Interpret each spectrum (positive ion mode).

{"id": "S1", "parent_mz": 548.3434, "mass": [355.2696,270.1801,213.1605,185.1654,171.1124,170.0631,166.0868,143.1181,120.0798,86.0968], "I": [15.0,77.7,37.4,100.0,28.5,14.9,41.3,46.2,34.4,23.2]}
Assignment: Ion C28H46N5O6+, likely [M+H]+ of C28H45N5O6; structure open. Class: Polypeptides. It comes off at 4.3 min.
Fragment ions: 86.0968: C5H12N+; 120.0798: C8H10N+; 143.1181: C7H15N2O+; 171.1124: C8H15N2O2+; 270.1801: C13H24N3O3+; 355.2696: C18H35N4O3+ (loss of C10H11NO3)

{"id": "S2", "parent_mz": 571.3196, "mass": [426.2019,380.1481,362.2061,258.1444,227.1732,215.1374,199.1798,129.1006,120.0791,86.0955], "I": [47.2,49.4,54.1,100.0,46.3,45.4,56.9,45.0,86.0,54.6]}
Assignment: No formula scored well. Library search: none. It comes off at 4.3 min.

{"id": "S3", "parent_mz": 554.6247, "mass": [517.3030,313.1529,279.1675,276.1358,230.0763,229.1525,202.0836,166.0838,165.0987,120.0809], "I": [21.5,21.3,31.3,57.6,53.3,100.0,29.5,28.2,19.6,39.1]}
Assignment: Fragments with one fitting formula: 120.0809 C8H10N+. Possible markers: 120.0809 (phenylalanine immonium). No formula scored well. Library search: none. It comes off at 4.4 min.

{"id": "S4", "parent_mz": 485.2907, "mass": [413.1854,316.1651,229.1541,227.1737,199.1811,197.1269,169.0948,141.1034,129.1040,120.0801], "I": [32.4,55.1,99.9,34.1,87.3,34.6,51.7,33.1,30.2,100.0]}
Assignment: Fragments with one fitting formula: 120.0801 C8H10N+. Possible markers: 120.0801 (phenylalanine immonium). No formula scored well. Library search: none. It comes off at 4.5 min.

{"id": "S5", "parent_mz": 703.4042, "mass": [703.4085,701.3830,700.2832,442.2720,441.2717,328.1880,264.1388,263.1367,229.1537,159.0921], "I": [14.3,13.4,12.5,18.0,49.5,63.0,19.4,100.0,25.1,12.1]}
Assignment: Best ion formula, uncertain: C35H55N6O9+. A better scan would help confirm this. It comes off at 4.6 min.
Fragment ions: 159.0921: C10H11N2+; 229.1537: C11H21N2O3+; 703.4085: C35H55N6O9+ (precursor)
Possible structures for C35H54N6O9 [M+H]+ (probability): CCC(C)C(NC(=O)C(N)CC(=O)O)C(=O)NC(C(=O)NC(C(=O)NC(Cc1ccccc1)C(=O)N1CCCC1C(=O)O)C(C)C)C(C)CC (in silico) 0.07; CCC(C)C(NC(=O)C(CC(=O)O)NC(=O)C(NC(=O)C(N)C(C)C)C(C)CC)C(=O)NC(Cc1ccccc1)C(=O)N1CCCC1C(=O)O (in silico) 0.05; not listed 0.88

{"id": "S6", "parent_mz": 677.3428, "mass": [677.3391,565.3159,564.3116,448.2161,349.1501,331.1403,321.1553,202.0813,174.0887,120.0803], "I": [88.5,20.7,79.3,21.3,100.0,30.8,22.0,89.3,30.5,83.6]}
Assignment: Fragments with one fitting formula: 120.0803 C8H10N+. Possible markers: 120.0803 (phenylalanine immonium). No formula scored well. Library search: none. It comes off at 4.6 min.

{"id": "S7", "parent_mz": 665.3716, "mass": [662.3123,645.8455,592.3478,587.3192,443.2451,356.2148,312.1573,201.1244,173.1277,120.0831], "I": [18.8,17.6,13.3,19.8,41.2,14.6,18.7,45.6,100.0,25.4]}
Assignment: No formula scored well. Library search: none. It comes off at 4.6 min.

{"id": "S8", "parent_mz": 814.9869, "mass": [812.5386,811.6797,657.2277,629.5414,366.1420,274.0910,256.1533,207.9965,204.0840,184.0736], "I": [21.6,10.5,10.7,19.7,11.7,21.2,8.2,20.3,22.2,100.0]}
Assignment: No formula scored well. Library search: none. It comes off at 5.9 min.

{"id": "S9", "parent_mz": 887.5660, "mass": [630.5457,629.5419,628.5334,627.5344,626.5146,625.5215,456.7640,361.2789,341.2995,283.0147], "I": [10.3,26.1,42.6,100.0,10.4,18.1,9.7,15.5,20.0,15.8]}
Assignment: A weak lead: PI 38:4, C47H83O13P, [M+H]+. A better scan would help confirm this. It comes off at 5.9 min.
Fragment ions: 283.0147: C15H8O4P+; 627.5344: C41H71O4+

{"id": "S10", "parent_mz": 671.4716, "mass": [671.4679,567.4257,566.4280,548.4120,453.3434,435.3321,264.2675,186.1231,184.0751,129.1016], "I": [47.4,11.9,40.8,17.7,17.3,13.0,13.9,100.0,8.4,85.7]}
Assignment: Ion C33H63N6O8+, likely [M+H]+ of C33H62N6O8; structure open. It comes off at 6.0 min.
Fragment ions: 129.1016: C6H13N2O+; 186.1231: C8H16N3O2+; 264.2675: C18H34N+; 671.4679: C33H63N6O8+ (precursor)

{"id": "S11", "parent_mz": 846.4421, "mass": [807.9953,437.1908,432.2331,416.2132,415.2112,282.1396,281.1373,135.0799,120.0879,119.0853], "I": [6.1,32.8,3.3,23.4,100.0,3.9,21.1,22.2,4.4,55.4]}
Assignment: Best ion formula, uncertain: C48H64NO12+. Another ion of the same compound would help confirm this. It comes off at 6.1 min.
Fragment ions: 119.0853: C9H11+; 135.0799: C9H11O+; 281.1373: C15H21O5+; 415.2112: C24H31O6+

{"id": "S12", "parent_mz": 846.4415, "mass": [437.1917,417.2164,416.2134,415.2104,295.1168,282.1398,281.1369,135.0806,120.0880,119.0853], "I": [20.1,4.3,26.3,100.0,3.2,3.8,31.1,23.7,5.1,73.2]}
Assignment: Best ion formula, uncertain: C48H64NO12+. Another ion of the same compound would help confirm this. It comes off at 6.1 min.
Fragment ions: 119.0853: C9H11+; 135.0806: C9H11O+; 281.1369: C15H21O5+; 415.2104: C24H31O6+

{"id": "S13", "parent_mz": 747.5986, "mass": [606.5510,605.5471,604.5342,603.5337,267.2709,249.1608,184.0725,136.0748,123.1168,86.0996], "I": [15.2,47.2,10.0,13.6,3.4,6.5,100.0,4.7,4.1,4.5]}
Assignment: Best ion formula, uncertain: C41H84N2O7P+. A better scan would help confirm this. It comes off at 6.3 min.
Fragment ions: 123.1168: C9H15+; 136.0748: C8H10NO+; 249.1608: C12H26O3P+

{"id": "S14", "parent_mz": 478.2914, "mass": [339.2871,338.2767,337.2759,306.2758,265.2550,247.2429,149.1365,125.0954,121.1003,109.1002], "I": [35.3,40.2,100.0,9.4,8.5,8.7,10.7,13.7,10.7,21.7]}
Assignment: The ion is C23H45NO7P+. It comes off at 6.3 min.

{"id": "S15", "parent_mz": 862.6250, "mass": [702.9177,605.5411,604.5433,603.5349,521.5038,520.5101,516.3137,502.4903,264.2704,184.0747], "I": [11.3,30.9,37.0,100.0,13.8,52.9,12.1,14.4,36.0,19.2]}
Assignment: The ion is C46H88NO13+. A better scan would help confirm this. It comes off at 6.4 min.

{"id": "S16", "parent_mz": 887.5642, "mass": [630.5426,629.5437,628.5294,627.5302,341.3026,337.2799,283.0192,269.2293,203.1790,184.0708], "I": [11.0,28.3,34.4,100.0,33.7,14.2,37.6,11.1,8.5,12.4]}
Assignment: Probably PI 38:4, C47H83O13P, as [M+H]+. A better scan would help confirm this. It comes off at 6.4 min.
Fragment ions: 203.1790: C15H23+; 341.3026: C21H41O3+; 627.5302: C41H71O4+

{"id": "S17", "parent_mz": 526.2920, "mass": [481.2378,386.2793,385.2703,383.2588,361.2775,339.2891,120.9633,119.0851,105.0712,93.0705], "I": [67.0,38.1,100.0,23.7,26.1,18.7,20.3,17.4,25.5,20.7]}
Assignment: The ion is C27H45NO7P+. It comes off at 6.5 min.

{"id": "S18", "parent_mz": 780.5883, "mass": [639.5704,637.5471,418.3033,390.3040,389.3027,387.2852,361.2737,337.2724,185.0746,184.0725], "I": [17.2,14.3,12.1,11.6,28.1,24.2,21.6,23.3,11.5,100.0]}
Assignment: Best ion formula, uncertain: C45H83NO7P+. Class: Glycerophospholipids. It comes off at 6.6 min.
Fragment ions: 337.2724: C21H37O3+; 361.2737: C23H37O3+; 389.3027: C25H41O3+; 639.5704: C43H75O3+ (loss of C2H8NO4P)

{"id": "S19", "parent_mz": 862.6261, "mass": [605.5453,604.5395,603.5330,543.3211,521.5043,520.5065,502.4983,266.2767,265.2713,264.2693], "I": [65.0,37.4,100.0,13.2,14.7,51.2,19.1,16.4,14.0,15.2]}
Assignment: Best ion formula, uncertain: C48H90NNaO8P+. It comes off at 6.6 min.
Fragment ions: 502.4983: C34H64NO+; 605.5453: C37H74NaO4+

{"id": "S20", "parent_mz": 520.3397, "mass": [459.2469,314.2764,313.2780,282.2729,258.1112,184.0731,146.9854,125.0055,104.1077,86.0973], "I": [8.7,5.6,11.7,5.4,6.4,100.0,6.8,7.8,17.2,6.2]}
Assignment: A weak lead: LPC 18:2, C26H50NO7P, [M+H]+. A better scan would help confirm this. It comes off at 6.7 min.
Fragment ions: 258.1112: C15H16NO3+

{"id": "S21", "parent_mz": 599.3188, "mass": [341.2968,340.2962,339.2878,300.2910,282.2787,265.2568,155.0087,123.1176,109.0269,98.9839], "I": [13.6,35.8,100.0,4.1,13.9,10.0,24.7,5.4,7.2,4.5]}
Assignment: A weak lead: LPI 18:1, C27H51O12P, [M+H]+. A better scan would help confirm this. It comes off at 6.7 min.
Fragment ions: 98.9839: H4O4P+; 339.2878: C21H39O3+

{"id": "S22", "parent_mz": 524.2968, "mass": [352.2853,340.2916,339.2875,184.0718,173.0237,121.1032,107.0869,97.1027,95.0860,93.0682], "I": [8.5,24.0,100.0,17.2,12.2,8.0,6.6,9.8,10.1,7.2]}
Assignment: A weak lead: LPS 18:1, C24H46NO9P, [M+H]+. It comes off at 6.7 min.
Fragment ions: 95.0860: C7H11+; 339.2875: C21H39O3+ (loss of C3H8NO6P)

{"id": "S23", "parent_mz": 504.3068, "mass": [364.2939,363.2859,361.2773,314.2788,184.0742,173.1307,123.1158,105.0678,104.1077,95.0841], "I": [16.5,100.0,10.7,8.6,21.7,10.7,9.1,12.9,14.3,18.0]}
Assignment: The ion is C25H47NO7P+. It comes off at 6.7 min.

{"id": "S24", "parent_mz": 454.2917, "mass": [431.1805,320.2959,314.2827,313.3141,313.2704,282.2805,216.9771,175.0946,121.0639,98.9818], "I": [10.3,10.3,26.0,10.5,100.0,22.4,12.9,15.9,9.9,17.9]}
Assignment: The ion is C21H45NO7P+. It comes off at 6.7 min.

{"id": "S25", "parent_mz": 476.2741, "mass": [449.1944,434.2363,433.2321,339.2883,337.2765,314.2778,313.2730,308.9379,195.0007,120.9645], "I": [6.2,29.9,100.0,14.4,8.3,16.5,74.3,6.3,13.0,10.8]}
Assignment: A weak lead: LPE 16:0, C21H44NO7P, [M+Na]+. It comes off at 6.8 min.
Fragment ions: 313.2730: C19H37O3+ (loss of C2H7NNaO4P); 433.2321: C19H39NaO7P+ (loss of C2H5N)

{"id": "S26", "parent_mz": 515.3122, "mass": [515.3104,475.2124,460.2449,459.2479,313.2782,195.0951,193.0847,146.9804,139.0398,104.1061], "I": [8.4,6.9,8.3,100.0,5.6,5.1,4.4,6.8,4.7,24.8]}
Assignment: Best ion formula, uncertain: C32H44NaO4+. It comes off at 6.8 min.
Fragment ions: 193.0847: C11H13O3+; 459.2479: C28H36NaO4+ (loss of C4H8); 515.3104: C32H44NaO4+ (precursor)

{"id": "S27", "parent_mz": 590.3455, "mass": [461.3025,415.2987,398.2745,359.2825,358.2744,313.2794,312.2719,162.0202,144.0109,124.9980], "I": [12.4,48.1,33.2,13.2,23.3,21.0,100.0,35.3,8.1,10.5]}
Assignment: Ion C28H52N3O8S+, likely [M+H]+ of C28H51N3O8S; structure open. It comes off at 7.1 min.
Fragment ions: 124.9980: C4HN2O3+; 144.0109: C5H6NO2S+; 312.2719: C19H38NS+; 358.2744: C23H36NO2+; 398.2745: C18H40NO8+ (loss of C10H12N2S); 415.2987: C22H43N2O3S+ (loss of C6H9NO5); 461.3025: C23H45N2O5S+ (loss of C5H7NO3)

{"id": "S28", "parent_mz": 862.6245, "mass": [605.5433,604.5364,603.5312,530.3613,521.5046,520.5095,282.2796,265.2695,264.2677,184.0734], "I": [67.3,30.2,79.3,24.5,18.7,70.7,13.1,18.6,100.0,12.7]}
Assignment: Ion C46H88NO13+, likely [M+H]+ of C46H87NO13; structure open. It comes off at 7.1 min.

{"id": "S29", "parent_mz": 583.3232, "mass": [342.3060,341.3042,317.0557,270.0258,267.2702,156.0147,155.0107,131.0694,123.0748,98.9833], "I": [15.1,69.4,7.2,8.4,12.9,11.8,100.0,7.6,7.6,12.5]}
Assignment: Best ion formula, uncertain: C27H52O11P+. A better scan would help confirm this. It comes off at 7.1 min.
Fragment ions: 98.9833: H4O4P+; 131.0694: C6H11O3+; 155.0107: C3H8O5P+; 341.3042: C21H41O3+

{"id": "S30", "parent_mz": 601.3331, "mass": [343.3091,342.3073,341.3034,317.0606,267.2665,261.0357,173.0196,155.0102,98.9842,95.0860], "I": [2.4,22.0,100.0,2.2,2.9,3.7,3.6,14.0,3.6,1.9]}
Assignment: A weak lead: LPI 18:0, C27H53O12P, [M+H]+. It comes off at 7.1 min.
Fragment ions: 155.0102: C3H8O5P+; 341.3034: C21H41O3+

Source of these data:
Species: Homo sapiens
Acquired on: maXis
Sample: method: Bruker maXis Impact II, C18 reversed-phase LC-MS/MS; material: sputum; clinical group: cystic fibrosis; extract: ethyl acetate and methanol
Dataset: Longitudinal CF Sputum Samples
Keywords: Cystic Fibrosis
